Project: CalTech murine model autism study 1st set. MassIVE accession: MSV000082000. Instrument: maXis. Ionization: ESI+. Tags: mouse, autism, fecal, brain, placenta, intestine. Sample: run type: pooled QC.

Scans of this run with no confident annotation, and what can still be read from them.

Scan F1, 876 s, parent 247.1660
247.168/171 "C12H19N6+ precursor", 233.889/67, 232.253/37, 230.877/61, 206.134/88
204.113/56, 204.014/75, 190.098/61, 148.109/86, 148.088/171
125.090/78, 124.086/1000 "C6H10N3+", 124.013/88, 123.064/75, 107.064/67
90.977/59, 80.947/96
Assignment: Tentative composition C12H19N6+. A better scan would help confirm this.

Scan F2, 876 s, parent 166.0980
166.098/1000 "C8H12N3O+ precursor", 148.061/102, 147.093/141, 126.082/117, 125.083/238
124.087/917 "C6H10N3+ (loss of C2H2O)", 124.053/175, 123.091/252 "C7H11N2+ (loss of HNCO)", 122.067/97, 110.075/53
109.075/102 "C6H9N2+ (loss of C2H3NO)", 83.062/243, 80.948/78
Assignment: Likely formula C8H11N3O ([M+H]+, ion C8H12N3O+). A better scan would help confirm this.
Ranked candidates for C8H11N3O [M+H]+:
  N-(2,5-dimethylpyrimidin-4-yl)acetamide, CC(=O)Nc1nc(C)ncc1C (in silico) (0.07)
  CC(=O)Nc1cnc(C)nc1C (in silico) (0.03)
  CC(=O)Nc1nc(C)cnc1C (in silico) (0.03)
  none of these (0.87)

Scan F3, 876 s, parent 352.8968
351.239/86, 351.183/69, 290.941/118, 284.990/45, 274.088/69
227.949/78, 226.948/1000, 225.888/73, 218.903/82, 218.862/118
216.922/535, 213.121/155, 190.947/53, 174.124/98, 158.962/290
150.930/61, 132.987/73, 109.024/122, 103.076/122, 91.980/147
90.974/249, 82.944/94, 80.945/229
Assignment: Reads as inorganic or metal-containing ion.

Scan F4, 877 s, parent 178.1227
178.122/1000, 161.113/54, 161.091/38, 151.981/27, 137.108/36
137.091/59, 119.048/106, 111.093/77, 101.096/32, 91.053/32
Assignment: Tentative composition C11H16NO+.

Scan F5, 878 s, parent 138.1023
138.103/1000 "C7H12N3+ precursor", 97.074/49 "C5H9N2+ (loss of C2H3N)", 96.080/31 "C6H10N+ (loss of CH2N2)"
Assignment: The ion is C7H12N3+. A better scan would help confirm this.

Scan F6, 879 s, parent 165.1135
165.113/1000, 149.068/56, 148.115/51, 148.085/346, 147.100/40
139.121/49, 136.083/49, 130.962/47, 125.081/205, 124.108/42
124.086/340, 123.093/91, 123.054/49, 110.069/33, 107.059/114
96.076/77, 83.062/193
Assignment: The ion is C8H13N4+. A better scan would help confirm this.

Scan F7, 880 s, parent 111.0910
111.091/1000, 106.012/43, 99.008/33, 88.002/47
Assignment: Tentative composition C6H11N2+. A better scan would help confirm this.

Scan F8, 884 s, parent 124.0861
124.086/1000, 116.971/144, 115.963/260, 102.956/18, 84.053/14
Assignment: Tentative composition C6H10N3+.

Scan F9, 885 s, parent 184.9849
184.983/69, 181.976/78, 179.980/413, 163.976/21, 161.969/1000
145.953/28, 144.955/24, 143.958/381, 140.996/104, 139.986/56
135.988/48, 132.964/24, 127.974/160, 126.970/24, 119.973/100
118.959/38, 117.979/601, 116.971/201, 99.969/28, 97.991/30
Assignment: Reads as inorganic or metal-containing ion.

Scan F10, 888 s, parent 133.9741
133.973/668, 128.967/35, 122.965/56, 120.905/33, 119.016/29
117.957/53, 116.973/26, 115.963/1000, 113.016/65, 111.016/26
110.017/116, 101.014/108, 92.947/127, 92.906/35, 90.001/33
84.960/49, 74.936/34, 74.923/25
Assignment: Reads as inorganic or metal-containing ion.

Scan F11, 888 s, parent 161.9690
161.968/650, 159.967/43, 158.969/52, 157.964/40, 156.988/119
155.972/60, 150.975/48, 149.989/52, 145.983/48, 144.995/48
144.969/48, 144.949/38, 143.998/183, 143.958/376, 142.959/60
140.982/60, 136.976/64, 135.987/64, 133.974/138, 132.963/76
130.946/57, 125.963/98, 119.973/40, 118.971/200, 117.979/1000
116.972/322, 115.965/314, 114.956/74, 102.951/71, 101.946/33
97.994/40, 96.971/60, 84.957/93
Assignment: Reads as inorganic or metal-containing ion.

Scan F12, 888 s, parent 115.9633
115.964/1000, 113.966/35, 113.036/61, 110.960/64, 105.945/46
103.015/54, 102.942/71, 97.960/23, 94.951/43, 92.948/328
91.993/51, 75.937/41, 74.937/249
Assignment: Reads as inorganic or metal-containing ion.

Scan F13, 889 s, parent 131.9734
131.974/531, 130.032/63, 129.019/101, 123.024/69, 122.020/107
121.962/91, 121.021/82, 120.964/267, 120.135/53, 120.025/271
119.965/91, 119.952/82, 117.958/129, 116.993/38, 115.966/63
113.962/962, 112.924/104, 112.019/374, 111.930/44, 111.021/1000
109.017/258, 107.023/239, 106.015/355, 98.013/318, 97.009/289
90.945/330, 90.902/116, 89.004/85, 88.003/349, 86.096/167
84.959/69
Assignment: Probably not a sample metabolite as such: iron adduct ion, FeC2H6NO2+. A better scan would help confirm this.

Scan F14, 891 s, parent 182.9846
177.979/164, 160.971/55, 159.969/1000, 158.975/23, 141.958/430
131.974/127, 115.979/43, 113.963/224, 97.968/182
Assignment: Reads as inorganic or metal-containing ion.

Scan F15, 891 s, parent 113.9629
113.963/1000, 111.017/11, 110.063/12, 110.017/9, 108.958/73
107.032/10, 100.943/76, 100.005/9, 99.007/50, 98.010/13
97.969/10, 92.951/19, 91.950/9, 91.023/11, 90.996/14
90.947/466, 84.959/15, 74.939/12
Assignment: Reads as inorganic or metal-containing ion.

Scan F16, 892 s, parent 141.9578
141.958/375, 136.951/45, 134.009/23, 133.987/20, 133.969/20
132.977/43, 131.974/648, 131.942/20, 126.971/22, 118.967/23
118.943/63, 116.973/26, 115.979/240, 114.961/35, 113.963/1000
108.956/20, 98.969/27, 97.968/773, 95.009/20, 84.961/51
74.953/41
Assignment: Reads as inorganic or metal-containing ion.
